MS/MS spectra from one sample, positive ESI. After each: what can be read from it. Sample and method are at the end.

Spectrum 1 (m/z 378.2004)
91.0548	5% = C7H7+
110.0715	6% = C5H8N3+
116.0705	26% = C5H10NO2+
119.0453	6% = C3H7N2O3+
120.0782	5%
122.0727	2%
125.0727	3%
129.1030	4%
136.0756	100% = C8H10NO+
137.0795	7%
138.0843	2%
153.1024	3%
159.0950	2%
167.0903	2%
169.1341	4%
190.1236	5% = C12H16NO+
215.1372	3%
221.0994	3%
229.1502	3%
235.1439	23% = C13H19N2O2+
236.1452	3%
238.1235	2%
245.1034	3%
261.1148	2%
263.1411	3%
294.1804	3%
312.1837	4%
360.1642	2%
Which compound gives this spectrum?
[M+H]+ of C19H27N3O5; probably Tyr-Val-Pro, CC(C)C(NC(=O)C(N)Cc1ccc(O)cc1)C(=O)N1CCCC1C(=O)O or a near isomer. Likely class: Carboxylic acids and derivatives. Estimated probability 0.76. Eluted at 121 s.
Ranked candidates for C19H27N3O5 [M+H]+: Tyr-Val-Pro, CC(C)C(NC(=O)C(N)Cc1ccc(O)cc1)C(=O)N1CCCC1C(=O)O 0.76; not listed 0.24

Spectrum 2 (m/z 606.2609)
84.0444	12% = C4H6NO+
102.0533	20%
129.1051	17%
132.1005	12%
140.0684	14%
182.0471	16%
185.0883	20%
187.1038	17%
197.1248	13% = C5H17N4O4+
199.0689	31%
203.1029	69% = C8H15N2O4+
214.1230	15% = C14H16NO+
217.0819	100% = C8H13N2O5+
218.0819	20% = C12H12NO3+
227.0649	13%
231.0974	43% = C9H15N2O5+
243.1331	17% = C11H19N2O4+
244.1286	20% = C10H18N3O4+
245.0764	81% = C9H13N2O6+
246.0846	22%
261.1163	14% = C16H13N4+
310.1067	16%
328.1167	16%
353.1835	13%
376.1703	30%
377.1718	13%
475.1570	13% = C19H27N2O12+
606.2634	13% = C24H40N5O13+ (precursor)
Which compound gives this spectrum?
C24H40N5O13+; most likely C24H39N5O13 as [M+H]+. No structure assigned. Estimated probability 0.88. Eluted at 121 s.

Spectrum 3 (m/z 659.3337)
129.1008	46%
132.0775	36% = C4H10N3O2+
157.0954	22%
171.1104	50%
183.1113	24%
226.0821	29%
243.1088	71%
258.1075	62%
259.0920	40%
270.1810	35% = C13H24N3O3+
271.1376	37%
276.1160	26%
314.0922	20%
338.0980	26%
339.1985	25%
355.1221	24%
356.1099	29%
357.1075	22%
368.1973	20%
373.1334	44%
384.2184	36%
390.1597	56%
401.2464	24%
413.1318	21% = C16H21N4O9+
467.2480	23%
495.2562	28%
512.2753	36% = C23H38N5O8+
659.3334	100% = C27H47N8O11+ (precursor)
Which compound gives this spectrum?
C27H47N8O11+; most likely C27H46N8O11 as [M+H]+. No structure assigned. A better scan would help confirm this. Estimated probability 0.83. Eluted at 126 s.
Ranked candidates for C27H46N8O11 [M+H]+: CCC(C)C(N)C(=O)NCC(=O)NC(C(=O)NC(CC(N)=O)C(=O)NC(CCC(N)=O)C(=O)NC(CCC(=O)O)C(=O)O)C(C)C (in silico) 0.13; not listed 0.87

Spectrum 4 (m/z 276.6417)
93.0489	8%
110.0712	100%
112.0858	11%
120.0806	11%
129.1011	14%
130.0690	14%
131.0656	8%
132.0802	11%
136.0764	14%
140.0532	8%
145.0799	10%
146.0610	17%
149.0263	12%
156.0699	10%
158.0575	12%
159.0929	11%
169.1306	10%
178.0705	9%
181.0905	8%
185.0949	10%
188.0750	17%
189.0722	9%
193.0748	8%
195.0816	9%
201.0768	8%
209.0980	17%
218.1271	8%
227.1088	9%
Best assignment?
Not annotated. Eluted at 128 s.

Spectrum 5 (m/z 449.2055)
104.0533	63% = C4H10NS+
110.0731	21%
112.0749	22% = C6H10NO+
116.0705	73% = C5H10NO2+
120.0774	17% = C3H10N3O2+
122.0689	24%
129.1015	19% = C6H13N2O+
130.0489	21% = C5H8NO3+
130.0854	56% = C6H12NO2+
136.0795	17% = C5H14NOS+
141.0652	52% = C6H9N2O2+
147.1106	12%
157.0970	33% = C7H13N2O2+
168.1090	12%
169.0732	12% = C6H9N4O2+
175.1066	87% = C7H15N2O3+
185.0921	100% = C8H13N2O3+
195.1146	13%
199.1082	25% = C9H15N2O3+
203.1020	47% = C8H15N2O4+
205.1010	13%
231.1011	12% = C14H15O3+
244.1034	12%
247.1113	27% = C10H19N2O3S+
254.1506	12%
316.1292	16%
317.1327	13%
360.6953	16%
Annotation?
[M+H]+ of C18H32N4O7S; a weak lead is CSCCC(NC(=O)C(NC(=O)C(N)C(C)O)C(C)O)C(=O)N1CCCC1C(=O)O or something close to it. Estimated probability 0.63. Eluted at 129 s.
Ranked candidates for C18H32N4O7S [M+H]+: CSCCC(NC(=O)C(NC(=O)C(N)C(C)O)C(C)O)C(=O)N1CCCC1C(=O)O 0.63; not listed 0.37

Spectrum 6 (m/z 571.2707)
110.0720	13% = C5H8N3+
120.0814	12% = C8H10N+
147.0748	9%
171.1123	6% = C8H15N2O2+
185.0555	11%
187.1072	100% = C8H15N2O3+
188.1096	10%
199.1077	8% = C9H15N2O3+
201.1252	9%
213.1225	9% = C10H17N2O3+
217.1328	11% = C13H17N2O+
226.1184	7% = C10H16N3O3+
227.1045	13%
229.1527	6% = C11H21N2O3+
240.0977	14% = C10H14N3O4+
244.1270	15%
245.1302	8%
256.1281	6%
258.1074	15%
268.0921	35%
269.0942	6%
286.1019	32%
331.1605	9%
339.1666	7%
360.1381	6%
367.1596	13%
373.1776	6%
428.2107	20%
Annotation?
C24H39N6O10+; most likely C24H38N6O10 as [M+H]+. No structure assigned. A better scan would help confirm this. Estimated probability 0.76. Eluted at 130 s.

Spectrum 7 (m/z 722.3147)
110.0703	5% = C5H8N3+
129.1028	5% = C6H13N2O+
156.0773	11% = C6H10N3O2+
195.1120	5% = C10H15N2O2+
203.1147	9% = C7H15N4O3+
212.1385	5% = C10H18N3O2+
216.0974	7%
226.1207	11%
235.1183	8%
253.1278	9%
267.1159	11%
295.1079	9%
295.1772	5%
323.1702	11%
328.1664	5%
331.1583	19%
392.1649	10%
393.1660	5%
428.2124	100%
429.2170	29%
440.2508	5%
450.2348	7%
468.2413	8%
577.3102	18%
605.3048	21%
606.3077	10%
720.3644	44%
722.3168	11% = C32H48N7O10S+ (precursor)
Annotation?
C32H48N7O10S+; most likely C32H47N7O10S as [M+H]+. No structure assigned. A better scan would help confirm this. Estimated probability 0.74. Eluted at 130 s.
Ranked candidates for C32H47N7O10S [M+H]+: CS(=O)CCC(N)C(=O)NC(Cc1ccccc1)C(=O)N1CCCC1C(=O)N1CCCC1C(=O)NC(CCC(N)=O)C(=O)NC(CO)C(=O)O (in silico) 0.14; not listed 0.86

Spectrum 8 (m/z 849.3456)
203.1036	33%
229.1514	30%
231.0983	63%
242.1499	38% = C11H20N3O3+
243.1343	19%
244.0933	40%
244.1324	18%
245.0773	100%
262.1026	74%
328.1125	25%
346.1223	44%
358.1572	59%
359.1590	20%
375.1866	53%
376.1921	20%
457.1525	20%
474.1781	21%
475.1642	99%
476.1680	29%
560.2578	25%
570.2369	20%
588.2512	76%
589.2560	19%
688.3330	18%
698.2966	19%
716.3076	49%
847.2947	19%
849.3459	80% = C33H53N8O18+ (precursor)
Identity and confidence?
Best ion formula, uncertain: C33H53N8O18+. Estimated probability 0.67. Eluted at 132 s.

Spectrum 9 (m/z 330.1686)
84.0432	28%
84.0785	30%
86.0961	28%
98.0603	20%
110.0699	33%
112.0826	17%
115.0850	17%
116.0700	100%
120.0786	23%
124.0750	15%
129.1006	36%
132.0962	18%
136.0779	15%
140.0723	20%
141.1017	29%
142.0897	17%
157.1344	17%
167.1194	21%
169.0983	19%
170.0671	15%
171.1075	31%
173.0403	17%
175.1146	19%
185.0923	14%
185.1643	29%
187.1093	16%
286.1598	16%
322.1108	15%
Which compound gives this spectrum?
Small ions: 140.0723 C7H10NO2+, 116.0700 C5H10NO2+, 115.0850 C5H11N2O+, 86.0961 C5H12N+. Eluted at 132 s.

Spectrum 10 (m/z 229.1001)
80.0540	2%
84.0432	2%
84.0802	4%
85.0508	2%
86.0971	4%
97.9652	4%
99.0661	2%
110.0729	3%
125.0708	100% = C6H9N2O+
126.0754	11%
130.0703	3%
140.0815	3%
143.0715	4%
153.0655	2%
153.1031	26% = C8H13N2O+
154.0746	2%
154.1028	3%
181.0966	56% = C9H13N2O2+
181.1364	4%
182.1010	4%
194.0172	2%
218.1653	2%
225.0568	2%
Annotation?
[M+H]+ of C10H16N2O2S; a weak lead is cyclo(methionylpropyl), CSCCC1NC(=O)C2CCCN2C1=O or something close to it. Estimated probability 0.54. Eluted at 133 s.
Ranked candidates for C10H16N2O2S [M+H]+: cyclo(methionylpropyl), CSCCC1NC(=O)C2CCCN2C1=O 0.54; not listed 0.46

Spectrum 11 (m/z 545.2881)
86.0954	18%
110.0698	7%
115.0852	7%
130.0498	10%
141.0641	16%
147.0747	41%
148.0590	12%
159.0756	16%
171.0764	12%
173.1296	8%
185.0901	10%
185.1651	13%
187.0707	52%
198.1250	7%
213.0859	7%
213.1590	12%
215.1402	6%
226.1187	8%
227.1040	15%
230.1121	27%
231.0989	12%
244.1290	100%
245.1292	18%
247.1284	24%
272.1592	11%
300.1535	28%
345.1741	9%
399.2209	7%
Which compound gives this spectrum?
Small ions: 147.0747 C5H11N2O3+, 115.0852 C5H11N2O+, 86.0954 C5H12N+. Eluted at 134 s.

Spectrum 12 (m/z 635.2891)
129.1011	6%
147.0752	10%
167.1154	4% = C4H15N4O3+
181.0965	4% = C9H13N2O2+
183.1460	4%
195.1103	5%
203.1159	5%
212.1383	4%
213.1208	6% = C5H17N4O5+
227.1039	5%
231.1157	5%
244.1284	50% = C10H18N3O4+
244.1628	8%
245.0922	6%
245.1278	8% = C14H17N2O2+
254.1261	4%
267.1143	14%
286.1783	5%
292.1306	5%
295.1068	9%
300.1388	4%
328.1664	8%
341.1802	100%
342.1827	19%
392.1615	13%
393.1588	4%
572.3326	4%
617.2955	5%
Annotation?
C29H43N6O8S+; most likely C29H42N6O8S as [M+H]+. No structure assigned. Estimated probability 0.76. Eluted at 136 s.
Ranked candidates for C29H42N6O8S [M+H]+: CS(=O)CCC(N)C(=O)NC(Cc1ccccc1)C(=O)N1CCCC1C(=O)N1CCCC1C(=O)NC(CCC(N)=O)C(=O)O (in silico) 0.10; not listed 0.90

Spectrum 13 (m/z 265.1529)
84.0438	10% = C4H6NO+
84.0806	14% = C5H10N+
86.0965	11% = C5H12N+
91.0538	13% = C7H7+
93.0706	7% = C7H9+
98.0591	8% = C5H8NO+
103.0534	21% = C8H7+
110.0718	21%
116.0720	14% = C5H10NO2+
120.0534	14%
120.0810	100% = C8H10N+
121.0853	22%
129.1043	12%
130.0659	8% = C9H8N+
130.0864	13% = C6H12NO2+
132.0421	22%
133.0624	44% = C4H9N2O3+
144.0819	7% = C10H10N+
146.0616	12% = C9H8NO+
146.0991	7%
147.1125	10% = C6H15N2O2+
156.0804	13% = C11H10N+
157.1388	8%
166.0896	10%
175.0596	7%
198.0807	10%
244.1676	14%
247.0981	10%
What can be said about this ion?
Best ion formula, uncertain: C14H21N2O3+. Estimated probability 0.58. Eluted at 137 s.

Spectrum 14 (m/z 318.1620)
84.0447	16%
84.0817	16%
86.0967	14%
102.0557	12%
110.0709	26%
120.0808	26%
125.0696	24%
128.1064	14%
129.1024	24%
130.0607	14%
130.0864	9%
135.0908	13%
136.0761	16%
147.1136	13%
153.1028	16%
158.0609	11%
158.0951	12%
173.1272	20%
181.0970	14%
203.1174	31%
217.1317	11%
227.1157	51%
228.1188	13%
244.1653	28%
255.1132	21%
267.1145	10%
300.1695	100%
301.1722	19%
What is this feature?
Small ions: 102.0557 C4H8NO2+, 86.0967 C5H12N+, 84.0817 C5H10N+. Eluted at 138 s.

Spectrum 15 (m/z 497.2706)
110.0725	3%
127.0866	33% = C6H11N2O+
128.0889	2%
129.1019	4%
133.0602	7% = C4H9N2O3+
136.0741	3%
155.0810	46% = C7H11N2O2+
156.0808	6% = C11H10N+
166.0862	2%
184.1107	2%
212.1030	2%
213.0867	19%
214.0881	4%
230.1128	100% = C9H16N3O4+
231.1147	10%
232.1148	2%
240.1694	3%
244.1260	2%
250.1530	5%
268.1633	3%
331.1591	6% = C13H23N4O6+
497.2701	3% = C22H37N6O7+ (precursor)
Which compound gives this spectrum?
[M+H]+ of C22H36N6O7; a weak lead is CCC(C)C(NC(=O)C1CCCN1C(=O)CN)C(=O)N1CCCC1C(=O)NC(CC(N)=O)C(=O)O or something close to it. Likely class: Polypeptides. Estimated probability 0.52. Eluted at 138 s.
Ranked candidates for C22H36N6O7 [M+H]+: CCC(C)C(NC(=O)C1CCCN1C(=O)CN)C(=O)N1CCCC1C(=O)NC(CC(N)=O)C(=O)O 0.30; CC(C)CC(NC(=O)C1CCCN1C(=O)CN)C(=O)N1CCCC1C(=O)NC(CC(N)=O)C(=O)O (in silico) 0.10; not listed 0.60

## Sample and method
Source given for the study: environmental samples
MS platform: maXis
Preparation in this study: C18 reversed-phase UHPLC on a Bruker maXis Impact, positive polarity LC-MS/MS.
Material: bacterial isolate
Setting: cave
Study: Cave Bacteria Metabolic Profiling
